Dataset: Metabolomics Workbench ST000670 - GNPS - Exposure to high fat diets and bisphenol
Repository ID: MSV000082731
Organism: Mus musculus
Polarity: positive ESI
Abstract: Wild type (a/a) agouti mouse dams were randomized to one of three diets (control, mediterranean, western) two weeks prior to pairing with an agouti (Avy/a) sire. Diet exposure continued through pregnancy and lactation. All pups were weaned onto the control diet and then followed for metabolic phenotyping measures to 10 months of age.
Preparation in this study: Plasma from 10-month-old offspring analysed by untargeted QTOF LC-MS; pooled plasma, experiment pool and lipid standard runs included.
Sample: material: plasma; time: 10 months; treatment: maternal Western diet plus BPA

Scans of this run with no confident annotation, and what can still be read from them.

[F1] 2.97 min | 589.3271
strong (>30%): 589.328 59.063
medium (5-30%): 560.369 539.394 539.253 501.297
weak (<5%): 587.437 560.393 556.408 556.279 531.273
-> Best ion formula, uncertain: C35H45N2O6+. Another ion of the same compound would help confirm this.

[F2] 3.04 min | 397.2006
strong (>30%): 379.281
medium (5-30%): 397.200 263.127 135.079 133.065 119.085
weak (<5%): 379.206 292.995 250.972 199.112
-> The ion is C24H29O5+. This scan alone may not settle the call. Some main peaks are unassigned, so the spectrum may be mixed.

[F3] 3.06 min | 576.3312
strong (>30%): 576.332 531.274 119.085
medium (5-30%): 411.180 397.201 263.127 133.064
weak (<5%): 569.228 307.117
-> Candidate ion formulas, none certain: C28H51NO9P+ (94% of fragment height). Neutral losses: C2H7N to 531.274.

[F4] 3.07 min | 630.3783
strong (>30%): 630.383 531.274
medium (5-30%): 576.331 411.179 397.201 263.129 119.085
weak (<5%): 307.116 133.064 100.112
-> Candidate ion formulas, none certain: C32H57NO9P+ (97% of fragment height); C39H52NO6+ (94% of fragment height).

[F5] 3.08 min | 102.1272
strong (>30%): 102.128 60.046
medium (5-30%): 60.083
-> Best ion formula, uncertain: C6H16N+.

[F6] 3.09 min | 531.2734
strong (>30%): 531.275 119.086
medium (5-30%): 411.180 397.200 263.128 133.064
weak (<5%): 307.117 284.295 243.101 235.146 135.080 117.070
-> Best ion formula, uncertain: C33H39O6+. Another ion of the same compound would help confirm this. Estimated probability 0.86.
Peak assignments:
- 531.275 C33H39O6+ precursor
- 411.180 C24H27O6+
- 397.200 C24H29O5+
- 307.117 C16H19O6+
- 263.128 C15H19O4+
- 235.146 C18H19+
- 133.064 C9H9O+
- 119.086 C9H11+

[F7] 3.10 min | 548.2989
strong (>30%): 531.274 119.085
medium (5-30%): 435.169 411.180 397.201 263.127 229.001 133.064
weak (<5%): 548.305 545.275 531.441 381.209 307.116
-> Ion C33H42NO6+, likely [M+NH4]+ of C33H38O6; structure open. Estimated probability 0.89.
Peak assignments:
- 548.305 C33H42NO6+ precursor
- 531.274 C33H39O6+
- 411.180 C24H27O6+
- 397.201 C24H29O5+
- 263.127 C15H19O4+
- 133.064 C9H9O+
- 119.085 C9H11+

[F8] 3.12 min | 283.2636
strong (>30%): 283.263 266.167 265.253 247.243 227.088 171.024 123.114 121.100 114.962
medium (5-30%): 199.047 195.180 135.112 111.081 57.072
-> The ion is C18H35O2+.

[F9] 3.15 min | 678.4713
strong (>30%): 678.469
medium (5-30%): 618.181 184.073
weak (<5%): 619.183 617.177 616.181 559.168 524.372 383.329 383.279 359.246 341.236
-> A weak lead: PC 27:1;O, C35H68NO9P, [M+H]+. Estimated probability 0.66.
Peak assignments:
- 678.469 C35H69NO9P+ precursor
- 184.073 C5H15NO4P+

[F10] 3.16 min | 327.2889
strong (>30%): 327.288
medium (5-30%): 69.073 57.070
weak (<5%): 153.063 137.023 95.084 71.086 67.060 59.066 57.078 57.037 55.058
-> Best ion formula, uncertain: C20H39O3+.

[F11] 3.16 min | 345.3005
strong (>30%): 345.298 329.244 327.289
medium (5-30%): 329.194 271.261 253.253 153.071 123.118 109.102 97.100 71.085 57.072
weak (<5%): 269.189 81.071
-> A weak lead: MG 17:0, C20H40O4, [M+H]+. Estimated probability 0.62.
Peak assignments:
- 345.298 C20H41O4+ precursor
- 327.289 C20H39O3+
- 253.253 C17H33O+
- 123.118 C9H15+
- 109.102 C8H13+
- 97.100 C7H13+
- 81.071 C6H9+
- 71.085 C5H11+

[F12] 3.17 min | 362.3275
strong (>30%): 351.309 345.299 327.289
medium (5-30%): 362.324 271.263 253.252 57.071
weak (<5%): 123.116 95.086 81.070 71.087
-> Likely the lipid MG 17:0 (C20H40O4, [M+NH4]+). Estimated probability 0.81.
Peak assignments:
- 362.324 C20H44NO4+ precursor
- 345.299 C20H41O4+
- 327.289 C20H39O3+
- 271.263 C17H35O2+
- 253.252 C17H33O+
- 57.071 C4H9+

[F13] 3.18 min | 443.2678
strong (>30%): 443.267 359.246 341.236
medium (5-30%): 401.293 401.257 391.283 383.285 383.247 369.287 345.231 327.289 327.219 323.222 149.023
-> Neutral losses: C2H2O to 401.257, C2H4O2 to 383.247.

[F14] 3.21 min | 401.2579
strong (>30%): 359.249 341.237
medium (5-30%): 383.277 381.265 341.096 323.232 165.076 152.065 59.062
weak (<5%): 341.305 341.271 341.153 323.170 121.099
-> Neutral losses: C2H2O to 359.249, C2H4O2 to 341.237. Low-mass fragments fit 59.062 C2H7N2+.

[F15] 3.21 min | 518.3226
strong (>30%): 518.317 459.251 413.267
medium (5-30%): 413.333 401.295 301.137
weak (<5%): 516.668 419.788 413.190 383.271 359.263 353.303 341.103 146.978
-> Likely the lipid LPC 16:0 (C24H50NO7P, [M+Na]+). This scan alone may not settle the call. Estimated probability 0.70.
Peak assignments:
- 518.317 C24H50NNaO7P+ precursor
- 459.251 C21H41NaO7P+

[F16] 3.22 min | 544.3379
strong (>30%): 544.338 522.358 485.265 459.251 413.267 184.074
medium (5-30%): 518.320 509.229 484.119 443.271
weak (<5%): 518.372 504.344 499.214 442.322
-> Best ion formula, uncertain: C26H52NNaO7P+. Class: Glycerophospholipids. Another ion of the same compound would help confirm this. Estimated probability 0.85.
Peak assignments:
- 544.338 C26H52NNaO7P+ precursor
- 518.320 C24H50NNaO7P+
- 485.265 C23H43NaO7P+
- 459.251 C21H41NaO7P+

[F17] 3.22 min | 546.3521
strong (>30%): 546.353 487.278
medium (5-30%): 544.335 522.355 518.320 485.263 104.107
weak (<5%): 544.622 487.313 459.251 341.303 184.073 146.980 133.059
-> Likely the lipid LPC 18:0 (C26H54NO7P, [M+Na]+). Estimated probability 0.82.
Peak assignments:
- 546.353 C26H54NNaO7P+ precursor
- 518.320 C24H50NNaO7P+
- 487.313 C24H49NaO6P+
- 487.278 C23H45NaO7P+
- 459.251 C21H41NaO7P+
- 341.303 C21H41O3+
- 104.107 C5H14NO+

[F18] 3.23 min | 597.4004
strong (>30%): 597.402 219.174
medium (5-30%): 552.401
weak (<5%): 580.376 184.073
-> [M+NH4]+ of C34H49N3O5; best candidate, uncertain: Cn1c(=O)n(Cc2cc(C(C)(C)C)c(O)c(C(C)(C)C)c2)c(=O)n(Cc2cc(C(C)(C)C)c(O)c(C(C)(C)C)c2)c1=O. Another ion of the same compound would help confirm this. Estimated probability 0.65.
Peak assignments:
- 597.402 C34H53N4O5+ precursor
- 580.376 C34H50N3O5+
- 219.174 C15H23O+

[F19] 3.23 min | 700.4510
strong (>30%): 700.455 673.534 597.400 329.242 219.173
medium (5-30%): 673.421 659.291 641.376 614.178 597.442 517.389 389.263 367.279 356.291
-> A weak lead: PC 27:1;O, C35H68NO9P, [M+Na]+. Another ion of the same compound would help confirm this. Estimated probability 0.59.
Peak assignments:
- 700.455 C35H68NNaO9P+ precursor
- 641.376 C32H59NaO9P+
- 389.263 C22H38NaO4+
- 356.291 C22H39NNaO+

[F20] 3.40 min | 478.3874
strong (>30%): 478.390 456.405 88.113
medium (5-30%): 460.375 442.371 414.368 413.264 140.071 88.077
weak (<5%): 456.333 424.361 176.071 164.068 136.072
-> The ion is C29H52NO4+. Class: Steroids and steroid derivatives. This scan alone may not settle the call. Estimated probability 0.92.
Peak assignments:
- 478.390 C29H52NO4+ precursor
- 460.375 C29H50NO3+
- 442.371 C29H48NO2+
- 176.071 C10H10NO2+
- 140.071 C7H10NO2+
- 88.113 C5H14N+

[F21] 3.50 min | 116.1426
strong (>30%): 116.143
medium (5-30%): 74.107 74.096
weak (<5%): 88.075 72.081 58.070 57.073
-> Ion C7H18N+, likely [M+H]+ of C7H17N; structure open. This scan alone may not settle the call. Estimated probability 0.79.
Structure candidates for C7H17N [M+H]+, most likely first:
- Heptylamine, CCCCCCCN, p=0.20
- CCCN(CC)CC, p=0.04
- methanidyl(dipropyl)azanium, [CH2-][NH+](CCC)CCC, p=0.03
- something else, p=0.73
Peak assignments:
- 116.143 C7H18N+ precursor
- 74.096 C4H12N+
- 72.081 C4H10N+

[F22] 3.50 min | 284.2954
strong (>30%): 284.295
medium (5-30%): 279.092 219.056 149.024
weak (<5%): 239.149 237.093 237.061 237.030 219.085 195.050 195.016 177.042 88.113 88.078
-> Ion C18H38NO+, likely [M+H]+ of C18H37NO; structure open.

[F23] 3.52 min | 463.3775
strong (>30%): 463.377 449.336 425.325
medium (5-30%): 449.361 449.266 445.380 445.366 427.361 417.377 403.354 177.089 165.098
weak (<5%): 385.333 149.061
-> The ion is C29H51O4+. This scan alone may not settle the call. Some main peaks are unassigned, so the spectrum may be mixed.

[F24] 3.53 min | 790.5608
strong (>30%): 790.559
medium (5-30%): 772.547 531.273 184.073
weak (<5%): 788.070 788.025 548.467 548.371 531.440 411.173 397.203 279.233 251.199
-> Ion C42H81NO10P+, likely [M+H]+ of C42H80NO10P; structure open. Class: Glycerophospholipids. Estimated probability 0.77.
Peak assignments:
- 790.559 C42H81NO10P+ precursor
- 772.547 C42H79NO9P+
- 548.467 C34H62NO4+
- 531.440 C34H59O4+
- 279.233 C18H31O2+
- 184.073 C5H15NO4P+

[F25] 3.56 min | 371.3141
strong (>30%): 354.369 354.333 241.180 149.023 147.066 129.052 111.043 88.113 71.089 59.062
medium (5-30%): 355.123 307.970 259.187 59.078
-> Low-mass fragments fit 88.113 C5H14N+, 59.062 C2H7N2+.

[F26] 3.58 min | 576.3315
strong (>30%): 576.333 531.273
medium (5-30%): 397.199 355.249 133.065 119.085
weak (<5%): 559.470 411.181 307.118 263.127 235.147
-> Candidate ion formulas, none certain: C28H51NO9P+ (95% of fragment height). Neutral losses: C2H7N to 531.273.

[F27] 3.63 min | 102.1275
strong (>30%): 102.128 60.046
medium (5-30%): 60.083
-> Best ion formula, uncertain: C6H16N+.

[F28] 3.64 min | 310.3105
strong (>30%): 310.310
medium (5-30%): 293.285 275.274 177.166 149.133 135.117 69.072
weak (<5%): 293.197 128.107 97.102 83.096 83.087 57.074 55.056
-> Likely the lipid FA 20:1 amide (C20H39NO, [M+H]+). Estimated probability 0.74.
Peak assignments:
- 310.310 C20H40NO+ precursor
- 293.285 C20H37O+
- 275.274 C20H35+
- 149.133 C11H17+
- 135.117 C10H15+
- 128.107 C7H14NO+
- 97.102 C7H13+
- 83.087 C6H11+

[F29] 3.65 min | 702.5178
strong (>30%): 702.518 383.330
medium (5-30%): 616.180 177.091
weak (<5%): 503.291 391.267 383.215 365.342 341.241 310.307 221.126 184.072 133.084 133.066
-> Best ion formula, uncertain: C39H68N5O6+. Estimated probability 0.61.
Peak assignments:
- 702.518 C39H68N5O6+ precursor
- 503.291 C26H39N4O6+
- 365.342 C24H45O2+
- 184.072 C7H10N3O3+
- 177.091 C11H13O2+
- 133.066 C9H9O+
